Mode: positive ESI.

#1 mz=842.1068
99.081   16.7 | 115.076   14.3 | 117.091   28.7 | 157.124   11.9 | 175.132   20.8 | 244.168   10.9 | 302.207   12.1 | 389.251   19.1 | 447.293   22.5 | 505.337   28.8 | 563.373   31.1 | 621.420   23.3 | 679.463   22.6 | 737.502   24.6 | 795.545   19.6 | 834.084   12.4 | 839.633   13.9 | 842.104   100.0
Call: By mass alone: 117.091 C6H13O2+, 115.076 C6H11O2+, 99.081 C6H11O+. Observed at 8.9 min.

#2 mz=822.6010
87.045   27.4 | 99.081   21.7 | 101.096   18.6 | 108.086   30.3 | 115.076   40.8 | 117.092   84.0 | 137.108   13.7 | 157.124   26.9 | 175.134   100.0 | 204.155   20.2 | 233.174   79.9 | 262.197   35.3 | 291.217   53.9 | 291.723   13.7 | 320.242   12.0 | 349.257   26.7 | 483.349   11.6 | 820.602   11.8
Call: By mass alone: 137.108 C8H13N2+, 117.092 C6H13O2+, 115.076 C6H11O2+, 101.096 C6H13O+, 87.045 C4H7O2+. Observed at 8.9 min.

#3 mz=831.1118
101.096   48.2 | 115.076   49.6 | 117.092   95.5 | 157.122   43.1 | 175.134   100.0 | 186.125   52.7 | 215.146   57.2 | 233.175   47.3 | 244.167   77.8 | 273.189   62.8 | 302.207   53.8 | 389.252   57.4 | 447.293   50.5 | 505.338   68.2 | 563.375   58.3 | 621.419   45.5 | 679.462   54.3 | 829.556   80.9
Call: By mass alone: 157.122 C9H17O2+, 115.076 C6H11O2+, 101.096 C6H13O+. Observed at 9.0 min.

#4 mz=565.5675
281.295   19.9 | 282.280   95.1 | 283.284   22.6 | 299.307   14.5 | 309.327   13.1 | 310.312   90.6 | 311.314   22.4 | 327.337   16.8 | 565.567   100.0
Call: Likely N-[2-(hexadecanoylamino)ethyl]octadecanamide, CCCCCCCCCCCCCCCCCC(=O)NCCNC(=O)CCCCCCCCCCCCCCC or a close isomer (C36H72N2O2, [M+H]+). Likely class: Fatty Acyls. Estimated probability 0.73. Observed at 8.9 min.
Structure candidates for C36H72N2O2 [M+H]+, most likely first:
  N-[2-(hexadecanoylamino)ethyl]octadecanamide, CCCCCCCCCCCCCCCCCC(=O)NCCNC(=O)CCCCCCCCCCCCCCC: 73%
  other: 27%
Peaks:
  281.295: C18H37N2+
  282.280: C18H36NO+
  299.307: C18H39N2O+
  309.327: C20H41N2+
  310.312: C20H40NO+
  327.337: C20H43N2O+
  565.567: precursor

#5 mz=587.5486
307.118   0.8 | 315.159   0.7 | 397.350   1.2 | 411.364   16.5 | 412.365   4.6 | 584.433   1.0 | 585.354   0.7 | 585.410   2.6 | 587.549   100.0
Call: Tentative composition C36H72N2NaO2+. Another ion of the same compound would help confirm this. Observed at 9.0 min.

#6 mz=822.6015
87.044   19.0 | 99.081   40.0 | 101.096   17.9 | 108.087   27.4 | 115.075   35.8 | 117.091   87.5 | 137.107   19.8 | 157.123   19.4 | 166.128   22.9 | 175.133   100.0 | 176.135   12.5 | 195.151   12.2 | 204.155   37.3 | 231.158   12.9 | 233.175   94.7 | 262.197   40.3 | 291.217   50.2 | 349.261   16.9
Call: By mass alone: 157.123 C9H17O2+, 137.107 C8H13N2+, 117.091 C6H13O2+, 101.096 C6H13O+, 99.081 C6H11O+, 87.044 C4H7O2+. Observed at 9.0 min.

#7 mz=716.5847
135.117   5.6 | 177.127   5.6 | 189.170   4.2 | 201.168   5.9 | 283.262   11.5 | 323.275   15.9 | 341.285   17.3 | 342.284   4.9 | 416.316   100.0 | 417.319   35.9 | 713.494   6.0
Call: Likely formula C44H77NO6 ([M+H]+, ion C44H78NO6+). Likely class: Steroids and steroid derivatives. Estimated probability 0.87. Observed at 8.9 min.
Structure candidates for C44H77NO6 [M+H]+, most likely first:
  CCCCCCC(O)CCCCCCCCCCC(=O)OC1CCC2(C)C(CCC3C2CCC2(C)C(C(C)CCC(=O)NCC(=O)O)CCC32)C1 (in silico): 17%
  other: 83%
Peaks:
  135.117: C10H15+
  177.127: C12H17O+
  341.285: C24H37O+
  416.316: C26H42NO3+

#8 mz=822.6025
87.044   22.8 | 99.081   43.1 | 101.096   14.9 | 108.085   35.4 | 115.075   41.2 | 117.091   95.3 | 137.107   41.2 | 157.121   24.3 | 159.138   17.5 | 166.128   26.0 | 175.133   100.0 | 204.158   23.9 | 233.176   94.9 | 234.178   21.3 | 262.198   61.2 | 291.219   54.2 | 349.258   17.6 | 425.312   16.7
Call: By mass alone: 159.138 C9H19O2+, 137.107 C8H13N2+, 117.091 C6H13O2+, 115.075 C6H11O2+, 99.081 C6H11O+, 87.044 C4H7O2+. Observed at 9.0 min.

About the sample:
Organism or sample type: Homo sapiens
Acquired on: maXis
Material: feces
Title: Danone fermentation study
Accession: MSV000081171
